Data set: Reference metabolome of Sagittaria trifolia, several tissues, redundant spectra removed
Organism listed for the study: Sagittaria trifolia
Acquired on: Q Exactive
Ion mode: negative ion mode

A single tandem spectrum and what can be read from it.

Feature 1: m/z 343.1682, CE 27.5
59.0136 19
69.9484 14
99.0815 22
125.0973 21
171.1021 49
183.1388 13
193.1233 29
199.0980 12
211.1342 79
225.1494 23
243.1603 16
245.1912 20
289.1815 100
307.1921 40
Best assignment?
Ion formula probably C18H28ClO4-. Confidence 0.83.
Annotated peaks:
- 59.0136 C2H3O2-
- 99.0815 C6H11O-
- 125.0973 C8H13O-
- 171.1021 C9H15O3-
- 183.1388 C11H19O2-
- 193.1233 C12H17O2-
- 199.0980 C10H15O4-
- 211.1342 C12H19O3-
- 225.1494 C13H21O3-
- 243.1603 C13H23O4-
- 245.1912 C17H25O- loss of CH3ClO3
- 289.1815 C18H25O3- loss of H3ClO
- 307.1921 C18H27O4- loss of HCl
